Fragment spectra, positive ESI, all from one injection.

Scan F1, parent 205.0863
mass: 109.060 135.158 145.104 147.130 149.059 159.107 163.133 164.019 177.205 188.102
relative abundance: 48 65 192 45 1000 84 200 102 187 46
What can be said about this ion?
Best ion formula, uncertain: C12H13O3+. This scan alone may not settle the call. tR 18.4 min.

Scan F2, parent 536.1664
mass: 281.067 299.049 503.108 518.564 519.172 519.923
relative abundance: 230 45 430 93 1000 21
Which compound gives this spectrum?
Likely siloxane background ion. This scan alone may not settle the call. tR 18.5 min.

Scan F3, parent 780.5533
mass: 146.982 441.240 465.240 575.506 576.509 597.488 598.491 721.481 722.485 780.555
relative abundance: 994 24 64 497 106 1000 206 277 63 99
ion: [C2H5NaO4P+] - [C23H39NaO6P+] [C37H67O4+] - - - [C39H71NaO8P+ (loss of C3H9N)] - [C42H80NNaO8P+ precursor]
Which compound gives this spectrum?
C42H80NNaO8P+; most likely C42H80NO8P as [M+Na]+. No structure assigned. Class: Glycerophospholipids. tR 18.8 min.

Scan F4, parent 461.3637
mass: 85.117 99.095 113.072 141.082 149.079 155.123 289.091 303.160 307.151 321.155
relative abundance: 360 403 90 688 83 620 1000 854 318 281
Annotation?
The ion is C29H49O4+. This scan alone may not settle the call. Much of the strong signal is not assigned to this ion. tR 19.0 min.

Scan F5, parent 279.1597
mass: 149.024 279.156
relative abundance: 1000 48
ion: [C8H5O3+ (loss of C8H18O)] -
What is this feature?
C16H23O4+; most likely C16H22O4 as [M+H]+. No structure assigned. Class: Benzene and substituted derivatives. tR 19.1 min.
Chance of each structure for C16H22O4 [M+H]+: Diisobutyl phthalate, CC(C)COC(=O)c1ccccc1C(=O)OCC(C)C (0.30); Dibutyl phthalate, CCCCOC(=O)c1ccccc1C(=O)OCCCC (0.07); Octyl hydrogen phthalate, CCCCCCCCOC(=O)c1ccccc1C(=O)O (0.07); other (0.56)

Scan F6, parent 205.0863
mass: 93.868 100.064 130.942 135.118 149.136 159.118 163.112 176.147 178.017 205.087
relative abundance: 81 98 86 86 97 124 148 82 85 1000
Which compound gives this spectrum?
Best ion formula, uncertain: C12H13O3+. This scan alone may not settle the call. tR 19.3 min.

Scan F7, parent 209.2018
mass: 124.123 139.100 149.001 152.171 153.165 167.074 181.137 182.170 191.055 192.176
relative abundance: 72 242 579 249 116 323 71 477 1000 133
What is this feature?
The ion is C13H25N2+. This scan alone may not settle the call. Much of the strong signal is not assigned to this ion. tR 19.4 min.

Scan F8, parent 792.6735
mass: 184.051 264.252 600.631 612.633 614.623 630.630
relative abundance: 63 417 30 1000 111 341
ion: - - - [C39H82NO3+ (loss of C9H8O4)] [C42H80NO+ (loss of C6H10O6)] -
What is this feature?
Best ion formula, uncertain: C48H90NO7+. tR 19.6 min.

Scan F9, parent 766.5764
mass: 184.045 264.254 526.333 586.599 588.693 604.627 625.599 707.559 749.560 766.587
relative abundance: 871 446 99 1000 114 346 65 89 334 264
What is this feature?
Best ion formula, uncertain: C44H81NO7P+. Much of the strong signal is not assigned to this ion. tR 19.6 min.

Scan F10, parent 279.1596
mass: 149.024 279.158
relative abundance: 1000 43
ion: [C8H5O3+ (loss of C8H18O)] [C16H23O4+ precursor]
Identity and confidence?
C16H23O4+; most likely C16H22O4 as [M+H]+. No structure assigned. Class: Benzene and substituted derivatives. tR 19.6 min.
Chance of each structure for C16H22O4 [M+H]+: Diisobutyl phthalate, CC(C)COC(=O)c1ccccc1C(=O)OCC(C)C (0.30); Dibutyl phthalate, CCCCOC(=O)c1ccccc1C(=O)OCCCC (0.07); Octyl hydrogen phthalate, CCCCCCCCOC(=O)c1ccccc1C(=O)O (0.07); other (0.56)

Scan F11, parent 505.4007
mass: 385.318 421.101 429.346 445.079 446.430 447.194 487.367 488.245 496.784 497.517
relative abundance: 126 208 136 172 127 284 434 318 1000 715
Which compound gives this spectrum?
Best ion formula, uncertain: C30H53N2O4+. This scan alone may not settle the call. Much of the strong signal is not assigned to this ion. tR 19.7 min.

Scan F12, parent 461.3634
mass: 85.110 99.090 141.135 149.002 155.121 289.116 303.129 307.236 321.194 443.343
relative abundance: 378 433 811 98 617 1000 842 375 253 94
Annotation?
Best ion formula, uncertain: C29H49O4+. This scan alone may not settle the call. Much of the strong signal is not assigned to this ion. tR 19.7 min.

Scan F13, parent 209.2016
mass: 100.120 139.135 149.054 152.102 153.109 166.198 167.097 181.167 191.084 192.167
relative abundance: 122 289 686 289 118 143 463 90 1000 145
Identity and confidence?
The ion is C13H25N2+. This scan alone may not settle the call. Much of the strong signal is not assigned to this ion. tR 19.7 min.

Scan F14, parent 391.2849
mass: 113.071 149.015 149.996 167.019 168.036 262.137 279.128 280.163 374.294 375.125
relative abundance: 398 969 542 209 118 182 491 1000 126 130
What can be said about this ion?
Best ion formula, uncertain: C24H39O4+. This scan alone may not settle the call. Much of the strong signal is not assigned to this ion. tR 19.8 min.

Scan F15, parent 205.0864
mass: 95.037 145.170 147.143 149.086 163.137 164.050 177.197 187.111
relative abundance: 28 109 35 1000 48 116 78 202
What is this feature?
Best ion formula, uncertain: C12H13O3+. This scan alone may not settle the call. Much of the strong signal is not assigned to this ion. tR 19.9 min.

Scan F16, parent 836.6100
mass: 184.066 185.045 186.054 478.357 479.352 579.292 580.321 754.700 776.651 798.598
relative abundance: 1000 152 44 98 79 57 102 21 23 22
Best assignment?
Best ion formula, uncertain: C44H86NO13+. This scan alone may not settle the call. tR 20.1 min.

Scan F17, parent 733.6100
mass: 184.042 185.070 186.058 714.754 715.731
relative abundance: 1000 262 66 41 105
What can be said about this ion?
Best ion formula, uncertain: C42H86O7P+. This scan alone may not settle the call. Much of the strong signal is not assigned to this ion. tR 20.2 min.

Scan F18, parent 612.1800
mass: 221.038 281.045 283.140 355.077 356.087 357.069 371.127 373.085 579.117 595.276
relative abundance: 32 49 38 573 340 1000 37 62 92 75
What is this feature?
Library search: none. No confident formula. tR 20.3 min.

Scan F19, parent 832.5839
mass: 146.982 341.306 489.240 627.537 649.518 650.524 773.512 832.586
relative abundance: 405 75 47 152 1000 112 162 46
ion: [C2H5NaO4P+] [C21H41O3+] [C25H39NaO6P+] [C41H71O4+] - - [C43H75NaO8P+ (loss of C3H9N)] [C46H84NNaO8P+ precursor]
What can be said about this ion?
Tentatively the lipid PC 38:4 (C46H84NO8P, [M+Na]+). tR 20.5 min.

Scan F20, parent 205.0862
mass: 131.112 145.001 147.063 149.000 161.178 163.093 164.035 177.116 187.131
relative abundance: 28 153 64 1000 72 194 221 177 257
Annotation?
Best ion formula, uncertain: C12H13O3+. This scan alone may not settle the call. Much of the strong signal is not assigned to this ion. tR 20.7 min.

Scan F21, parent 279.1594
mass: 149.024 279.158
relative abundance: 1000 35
ion: [C8H5O3+ (loss of C8H18O)] [C16H23O4+ precursor]
What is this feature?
C16H23O4+; most likely C16H22O4 as [M+H]+. No structure assigned. Class: Benzene and substituted derivatives. tR 20.7 min.
Chance of each structure for C16H22O4 [M+H]+: Dibutyl phthalate, CCCCOC(=O)c1ccccc1C(=O)OCCCC (0.30); Octyl hydrogen phthalate, CCCCCCCCOC(=O)c1ccccc1C(=O)O (0.05); Diisobutyl phthalate, CC(C)COC(=O)c1ccccc1C(=O)OCC(C)C (0.04); other (0.61)

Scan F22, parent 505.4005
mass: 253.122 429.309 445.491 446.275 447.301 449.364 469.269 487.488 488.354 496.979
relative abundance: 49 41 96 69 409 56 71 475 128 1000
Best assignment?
Best ion formula, uncertain: C30H53N2O4+. This scan alone may not settle the call. Much of the strong signal is not assigned to this ion. tR 20.7 min.

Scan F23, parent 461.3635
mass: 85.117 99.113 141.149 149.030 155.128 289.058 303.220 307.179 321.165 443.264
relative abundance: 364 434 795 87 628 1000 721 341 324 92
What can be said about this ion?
The ion is C29H49O4+. This scan alone may not settle the call. Much of the strong signal is not assigned to this ion. tR 20.8 min.

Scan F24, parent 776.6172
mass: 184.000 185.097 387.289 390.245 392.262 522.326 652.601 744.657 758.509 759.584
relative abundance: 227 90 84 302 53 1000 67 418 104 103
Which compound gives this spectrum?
Best ion formula, uncertain: C43H87NO8P+. This scan alone may not settle the call. Much of the strong signal is not assigned to this ion. tR 20.9 min.

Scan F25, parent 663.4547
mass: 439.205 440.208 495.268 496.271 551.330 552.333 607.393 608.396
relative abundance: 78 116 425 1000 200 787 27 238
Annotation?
[M+H]+ of C42H63O4P; best candidate, uncertain: Tris(2,4-di-tert-butylphenyl)phosphate, CC(C)(C)c1ccc(OP(=O)(Oc2ccc(C(C)(C)C)cc2C(C)(C)C)Oc2ccc(C(C)(C)C)cc2C(C)(C)C)c(C(C)(C)C)c1. tR 21.0 min.

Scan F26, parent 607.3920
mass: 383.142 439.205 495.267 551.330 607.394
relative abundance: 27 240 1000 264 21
ion: - [C26H32O4P+ (loss of C12H24)] [C30H40O4P+ (loss of C8H16)] [C34H48O4P+ (loss of C4H8)] [C38H56O4P+ precursor]
What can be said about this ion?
C38H56O4P+; most likely C38H55O4P as [M+H]+. No structure assigned. Class: Organic phosphoric acids and derivatives. tR 21.0 min.
Chance of each structure for C38H55O4P [M+H]+: CC(C)(C)c1ccc(OP(=O)(Oc2ccc(C(C)(C)C)cc2C(C)(C)C)Oc2ccc(C(C)(C)C)cc2C(C)(C)C)cc1 (in silico) (0.16); (2-tert-butylphenyl) bis(2,4-ditert-butylphenyl) phosphate, CC(C)(C)c1ccc(OP(=O)(Oc2ccccc2C(C)(C)C)Oc2ccc(C(C)(C)C)cc2C(C)(C)C)c(C(C)(C)C)c1 (0.04); other (0.80)

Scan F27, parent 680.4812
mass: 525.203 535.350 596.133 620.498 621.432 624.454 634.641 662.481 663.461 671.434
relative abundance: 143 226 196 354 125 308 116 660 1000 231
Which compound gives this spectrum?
Best ion formula, uncertain: C42H67NO4P+. Another ion of the same compound would help confirm this. tR 21.0 min.

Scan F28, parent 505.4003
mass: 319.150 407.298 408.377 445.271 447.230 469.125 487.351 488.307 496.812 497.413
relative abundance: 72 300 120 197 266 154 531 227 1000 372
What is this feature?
Best ion formula, uncertain: C30H53N2O4+. This scan alone may not settle the call. Much of the strong signal is not assigned to this ion. tR 21.2 min.

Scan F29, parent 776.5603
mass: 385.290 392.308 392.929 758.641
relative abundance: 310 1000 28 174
ion: [C29H37+] - - -
What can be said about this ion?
Best ion formula, uncertain: C45H79NO7P+. This scan alone may not settle the call. tR 21.3 min.

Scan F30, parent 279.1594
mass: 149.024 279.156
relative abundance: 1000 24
ion: [C8H5O3+ (loss of C8H18O)] -
Annotation?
C16H23O4+; most likely C16H22O4 as [M+H]+. No structure assigned. Class: Benzene and substituted derivatives. tR 21.3 min.
Chance of each structure for C16H22O4 [M+H]+: Dibutyl phthalate, CCCCOC(=O)c1ccccc1C(=O)OCCCC (0.34); Diisobutyl phthalate, CC(C)COC(=O)c1ccccc1C(=O)OCC(C)C (0.06); Octyl hydrogen phthalate, CCCCCCCCOC(=O)c1ccccc1C(=O)O (0.05); other (0.55)

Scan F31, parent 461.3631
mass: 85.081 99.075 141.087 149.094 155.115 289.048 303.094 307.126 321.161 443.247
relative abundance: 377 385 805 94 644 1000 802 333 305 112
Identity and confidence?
The ion is C29H49O4+. This scan alone may not settle the call. Much of the strong signal is not assigned to this ion. tR 21.4 min.

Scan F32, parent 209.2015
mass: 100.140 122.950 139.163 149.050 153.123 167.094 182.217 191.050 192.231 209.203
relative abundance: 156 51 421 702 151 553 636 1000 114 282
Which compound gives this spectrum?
The ion is C13H25N2+. This scan alone may not settle the call. Much of the strong signal is not assigned to this ion. tR 21.4 min.

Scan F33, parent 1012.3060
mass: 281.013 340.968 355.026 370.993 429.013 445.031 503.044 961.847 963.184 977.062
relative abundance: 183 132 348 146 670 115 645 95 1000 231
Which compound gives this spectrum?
Likely siloxane background ion. This scan alone may not settle the call. tR 21.5 min.

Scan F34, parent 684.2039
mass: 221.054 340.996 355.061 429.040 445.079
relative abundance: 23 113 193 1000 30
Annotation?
Likely siloxane background ion. This scan alone may not settle the call. tR 21.6 min.

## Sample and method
Sample origin: Homo sapiens
MS platform: LTQ Velos ETD
Preparation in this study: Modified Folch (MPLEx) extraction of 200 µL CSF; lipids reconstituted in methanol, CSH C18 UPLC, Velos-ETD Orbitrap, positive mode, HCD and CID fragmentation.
Method: lipidomics LC-MS/MS positive mode
Material: cerebrospinal fluid
Clinical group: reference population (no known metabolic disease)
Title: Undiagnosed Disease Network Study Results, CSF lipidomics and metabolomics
